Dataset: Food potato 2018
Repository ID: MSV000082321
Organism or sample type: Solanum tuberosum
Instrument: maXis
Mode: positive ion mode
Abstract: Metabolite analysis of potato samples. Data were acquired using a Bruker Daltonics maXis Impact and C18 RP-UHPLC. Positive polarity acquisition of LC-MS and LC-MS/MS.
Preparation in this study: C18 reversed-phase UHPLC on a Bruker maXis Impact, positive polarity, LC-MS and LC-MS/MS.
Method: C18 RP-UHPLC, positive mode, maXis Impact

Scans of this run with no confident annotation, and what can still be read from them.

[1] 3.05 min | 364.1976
120.080 8 C8H10N+
132.079 12 C9H10N+
148.073 8
160.076 20 C10H10NO+
162.091 14 C10H12NO+
163.049 15 C8H7N2O2+
177.102 8 C10H13N2O+
188.070 8 C11H10NO2+
198.111 10 C10H16NO3+
205.097 14 C11H13N2O2+
217.098 11
231.147 8 C14H19N2O+
258.160 13 C15H20N3O+
259.144 54 C15H19N2O2+
260.146 7
263.103 19 C16H13N3O+•
277.154 8 C15H21N2O3+ (loss of C2H5N3O)
304.165 21 C16H22N3O3+ (loss of CH4N2O)
305.150 100 C16H21N2O4+ (loss of CH5N3)
306.151 18
347.170 9 C17H23N4O4+ (loss of NH3)
364.198 61 precursor
Call: C17H26N5O4+; most likely C17H25N5O4 as [M+H]+. No structure assigned. Estimated probability 0.87.

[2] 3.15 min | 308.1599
87.045 6
119.048 21 C8H7O+
130.050 6 C5H8NO3+
135.092 8 C8H11N2+
144.084 5
147.043 100 C9H7O2+
161.106 9 C10H13N2+
165.137 6 C10H17N2+
175.088 6
177.136 7
191.121 5
199.109 7
203.081 7 C11H11N2O2+
223.144 8 C12H19N2O2+ (loss of C3H3NO2)
245.131 16
249.088 14
249.152 6
273.123 9 C15H17N2O3+ (loss of H2O + NH3)
291.133 19 C15H19N2O4+ (loss of NH3)
306.154 7
306.187 9
308.161 10 precursor
Call: Tentative composition C15H22N3O4+. Estimated probability 0.60.

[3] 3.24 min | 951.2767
147.043 73 C9H7O2+
148.047 6
167.033 39 C8H7O4+
168.036 3
209.044 63 C10H9O5+
210.047 6
275.092 5
293.102 65 C15H17O6+
294.105 11
315.051 3
317.066 35 C16H13O7+
318.069 7
331.081 3
335.076 100 C16H15O8+
336.079 17
337.080 3
359.077 5
377.085 4
479.118 5 C22H23O12+
771.212 4
Call: C43H51O24+; most likely C43H50O24 as [M+H]+. No structure assigned. Estimated probability 0.81.

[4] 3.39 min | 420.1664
108.044 12 C6H6NO+
111.042 4
119.047 7
126.053 12 C6H8NO2+
147.043 100 C9H7O2+
148.046 8
293.102 6 C15H17O6+
Call: Tentative composition C21H26NO8+. Estimated probability 0.78.

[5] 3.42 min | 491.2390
111.044 7 C6H7O2+
119.047 5
137.068 5
147.043 95 C9H7O2+
148.046 12
179.116 9 C10H15N2O+
180.062 5
181.132 27 C10H17N2O+
197.127 5 C10H17N2O2+
199.144 100 C10H19N2O2+
200.149 9
293.104 9
301.152 5 C17H21N2O3+
344.165 5 C23H22NO2+
347.132 6
380.171 5
388.179 5
429.198 5 C23H29N2O6+ (loss of C2H6O2)
434.187 5
473.220 8
488.226 8
489.235 21
Call: Tentative composition C25H35N2O8+. Estimated probability 0.53.

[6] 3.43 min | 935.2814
111.043 3
147.043 100 C9H7O2+
148.046 10
169.050 5 C8H9O4+
193.049 28 C10H9O4+
194.053 3
213.090 4 C14H13O2+
275.090 4
293.102 87 C15H17O6+
294.104 13
301.069 4
317.065 46 C16H13O7+
318.069 8
319.081 16 C16H15O7+
361.094 4
411.107 4
479.117 7 C22H23O12+
771.213 5
933.268 4
Call: Tentative composition C43H51O23+. Estimated probability 0.58.

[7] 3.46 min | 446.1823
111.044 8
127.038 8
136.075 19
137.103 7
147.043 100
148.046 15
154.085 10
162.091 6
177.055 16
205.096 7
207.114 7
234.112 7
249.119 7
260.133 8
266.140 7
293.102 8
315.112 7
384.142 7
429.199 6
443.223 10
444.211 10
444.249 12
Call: By mass alone: 111.044 C6H7O2+.

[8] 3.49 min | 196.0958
82.065 7 C5H8N+
94.064 10 C6H8N+
107.048 7 C7H7O+ (loss of C3H7NO2)
108.070 5
122.060 9 C7H8NO+ (loss of C3H6O2)
132.080 22 C9H10N+ (loss of CH2O2 + H2O)
133.086 11
135.043 14 C8H7O2+ (loss of C2H7NO)
150.090 100 C9H12NO+ (loss of CH2O2)
151.095 8
Call: C10H14NO3+; most likely C10H13NO3 as [M+H]+. No structure assigned. Estimated probability 0.86.

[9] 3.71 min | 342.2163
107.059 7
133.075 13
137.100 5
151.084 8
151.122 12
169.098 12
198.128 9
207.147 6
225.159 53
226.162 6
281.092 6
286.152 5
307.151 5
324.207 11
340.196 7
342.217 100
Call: Candidate ion formulas, none certain: C20H28N3O2+, score 0.49. Precursor loses C4H8 to 286.152. By mass alone: 151.122 C9H15N2+.

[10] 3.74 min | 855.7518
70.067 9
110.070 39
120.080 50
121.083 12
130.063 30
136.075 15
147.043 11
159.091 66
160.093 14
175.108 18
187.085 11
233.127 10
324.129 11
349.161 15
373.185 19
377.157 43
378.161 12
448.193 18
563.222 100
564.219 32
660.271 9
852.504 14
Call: By mass alone: 159.091 C10H11N2+, 120.080 C8H10N+. Often a marker: 159.091 (tryptophan immonium), 120.080 (phenylalanine immonium); isomers are possible.

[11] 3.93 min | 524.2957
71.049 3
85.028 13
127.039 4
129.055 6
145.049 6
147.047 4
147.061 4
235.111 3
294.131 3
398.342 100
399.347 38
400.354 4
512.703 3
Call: By mass alone: 129.055 C6H9O3+, 85.028 C4H5O2+.

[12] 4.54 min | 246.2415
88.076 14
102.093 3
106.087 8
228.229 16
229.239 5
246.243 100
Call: Composition C14H32NO2+; not identified further. Estimated probability 1.00.
